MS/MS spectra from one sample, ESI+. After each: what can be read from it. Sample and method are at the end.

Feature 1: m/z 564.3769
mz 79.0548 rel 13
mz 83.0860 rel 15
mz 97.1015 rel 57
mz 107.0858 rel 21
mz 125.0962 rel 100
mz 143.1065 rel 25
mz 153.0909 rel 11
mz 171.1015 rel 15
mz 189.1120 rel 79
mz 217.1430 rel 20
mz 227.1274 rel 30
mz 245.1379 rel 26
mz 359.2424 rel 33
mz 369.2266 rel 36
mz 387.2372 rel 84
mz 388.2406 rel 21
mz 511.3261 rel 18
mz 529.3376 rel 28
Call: Low-mass fragments fit 171.1015 C9H15O3+, 143.1065 C8H15O2+, 107.0858 C8H11+, 97.1015 C7H13+, 83.0860 C6H11+, 79.0548 C6H7+. It comes off at 282 s.

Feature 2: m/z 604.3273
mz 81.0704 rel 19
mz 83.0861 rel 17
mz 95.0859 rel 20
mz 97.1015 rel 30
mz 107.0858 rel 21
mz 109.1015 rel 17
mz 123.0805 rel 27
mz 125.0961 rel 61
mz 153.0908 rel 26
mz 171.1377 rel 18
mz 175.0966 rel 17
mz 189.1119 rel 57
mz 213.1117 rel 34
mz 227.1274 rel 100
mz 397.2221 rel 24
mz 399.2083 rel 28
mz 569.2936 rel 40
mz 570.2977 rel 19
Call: Low-mass fragments fit 171.1377 C10H19O2+, 109.1015 C8H13+, 107.0858 C8H11+, 97.1015 C7H13+, 95.0859 C7H11+, 83.0861 C6H11+, 81.0704 C6H9+. It comes off at 280 s.

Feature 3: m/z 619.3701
mz 81.0704 rel 21 id C6H9+
mz 83.0860 rel 20 id C6H11+
mz 97.1015 rel 45 id C7H13+
mz 107.0858 rel 29 id C8H11+
mz 109.1014 rel 24 id C8H13+
mz 125.0961 rel 82
mz 133.1011 rel 35 id C10H13+
mz 151.1116 rel 27 id C10H15O+
mz 153.0909 rel 19 id C9H13O2+
mz 171.1015 rel 18 id C9H15O3+
mz 189.1119 rel 78 id C9H17O4+
mz 227.1274 rel 100 id C12H19O4+
mz 245.1376 rel 31 id C12H21O5+
mz 397.2215 rel 26 id C21H33O7+
mz 415.2311 rel 32 id C21H35O8+
mz 431.2648 rel 16 id C22H39O8+
mz 567.3148 rel 15 id C30H47O10+ (loss of CH8O2)
mz 585.3245 rel 14 id C30H49O11+ (loss of CH6O)
Call: Tentative composition C31H55O12+. Another ion of the same compound would help confirm this. (p = 0.79). It comes off at 280 s.

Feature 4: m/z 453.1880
mz 81.0704 rel 8 id C6H9+
mz 93.0702 rel 6 id C7H9+
mz 95.0859 rel 9 id C7H11+
mz 107.0857 rel 10 id C8H11+
mz 109.1014 rel 12 id C8H13+
mz 119.0855 rel 10 id C9H11+
mz 121.1013 rel 8 id C9H13+
mz 123.1168 rel 6 id C9H15+
mz 125.0961 rel 7
mz 133.1012 rel 9 id C10H13+
mz 145.1011 rel 7 id C11H13+
mz 159.1166 rel 7 id C12H15+
mz 187.1481 rel 7 id C14H19+
mz 189.1635 rel 8 id C14H21+
mz 201.1636 rel 10 id C15H21+
mz 205.1588 rel 7 id C14H21O+
mz 407.3297 rel 6
mz 453.1882 rel 100 id precursor
Call: Tentative composition C24H30NaO7+. This spectrum alone may not be enough to confirm it. (p = 0.56). It comes off at 280 s.

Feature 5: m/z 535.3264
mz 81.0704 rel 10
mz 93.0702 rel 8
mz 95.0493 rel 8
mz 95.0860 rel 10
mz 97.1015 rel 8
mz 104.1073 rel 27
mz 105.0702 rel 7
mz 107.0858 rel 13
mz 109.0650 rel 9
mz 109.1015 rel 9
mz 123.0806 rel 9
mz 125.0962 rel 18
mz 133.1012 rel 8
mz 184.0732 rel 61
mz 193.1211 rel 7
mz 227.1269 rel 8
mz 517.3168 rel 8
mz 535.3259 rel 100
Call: Mass differences fit H2O to 517.3168. Low-mass fragments fit 133.1012 C10H13+, 109.1015 C8H13+, 109.0650 C7H9O+, 107.0858 C8H11+, 105.0702 C8H9+, 104.1073 C5H14NO+, 97.1015 C7H13+, 95.0860 C7H11+, 95.0493 C6H7O+, 93.0702 C7H9+, 81.0704 C6H9+. Often a marker: 104.1073 (choline); isomers are possible. Candidate ion formulas, none certain: C31H43N4O4+ (score 0.21, explains 100%). It comes off at 279 s.

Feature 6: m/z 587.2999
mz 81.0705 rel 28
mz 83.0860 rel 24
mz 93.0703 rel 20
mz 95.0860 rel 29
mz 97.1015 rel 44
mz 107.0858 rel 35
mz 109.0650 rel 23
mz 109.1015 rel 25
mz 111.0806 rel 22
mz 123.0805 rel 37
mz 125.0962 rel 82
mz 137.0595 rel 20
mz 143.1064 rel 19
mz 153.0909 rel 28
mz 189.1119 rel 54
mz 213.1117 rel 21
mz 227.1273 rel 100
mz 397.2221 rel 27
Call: Candidate ion formulas, none certain: C36H43O7+ (score 0.57, explains 96%). Under C36H43O7+: fragments: 397.2221 C21H33O7+, 227.1273 C12H19O4+, 213.1117 C11H17O4+, 189.1119 C9H17O4+, 153.0909 C9H13O2+, 143.1064 C8H15O2+, 137.0595 C8H9O2+, 111.0806 C7H11O+, 109.1015 C8H13+, 109.0650 C7H9O+, 107.0858 C8H11+, 97.1015 C7H13+, 95.0860 C7H11+, 93.0703 C7H9+, 83.0860 C6H11+, 81.0705 C6H9+. It comes off at 281 s.

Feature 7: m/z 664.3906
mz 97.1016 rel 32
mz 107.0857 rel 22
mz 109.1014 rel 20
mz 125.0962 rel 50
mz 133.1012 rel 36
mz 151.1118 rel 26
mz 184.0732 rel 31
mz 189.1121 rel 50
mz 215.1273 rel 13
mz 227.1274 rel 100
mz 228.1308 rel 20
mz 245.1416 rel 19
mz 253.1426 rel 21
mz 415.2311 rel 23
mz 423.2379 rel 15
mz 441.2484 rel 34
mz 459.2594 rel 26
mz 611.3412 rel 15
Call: Low-mass fragments fit 151.1118 C10H15O+, 133.1012 C10H13+, 109.1014 C8H13+, 107.0857 C8H11+, 97.1016 C7H13+. Candidate ion formulas, none certain: C32H58NO13+ (score 0.41, explains 92%). It comes off at 284 s.

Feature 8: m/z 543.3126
mz 81.0703 rel 28 id C6H9+
mz 83.0860 rel 48 id C6H11+
mz 93.0711 rel 27
mz 95.0859 rel 30 id C7H11+
mz 97.1015 rel 45 id C7H13+
mz 99.0444 rel 37 id C5H7O2+
mz 101.0600 rel 82 id C5H9O2+
mz 107.0857 rel 48 id C8H11+
mz 109.1014 rel 29 id C8H13+
mz 111.0807 rel 34 id C7H11O+
mz 123.0806 rel 28
mz 125.0961 rel 100
mz 143.1065 rel 28 id C8H15O2+
mz 153.0909 rel 26 id C9H13O2+
mz 175.0986 rel 34
mz 189.1120 rel 57 id C9H17O4+
mz 213.1114 rel 28 id C11H17O4+
mz 227.1272 rel 69 id C12H19O4+
Call: Tentative composition C28H47O10+. (p = 0.88). It comes off at 281 s.

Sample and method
Source given for the study: environmental samples
MS platform: Q Exactive
Preparation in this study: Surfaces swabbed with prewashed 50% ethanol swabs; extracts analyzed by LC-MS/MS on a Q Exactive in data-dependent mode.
Extract: 50% ethanol swab
Setting: roommates apartment
Material: surface swab
Data set: MS Human Habitat Group 4
Keywords: Room, floor, furniture, environment
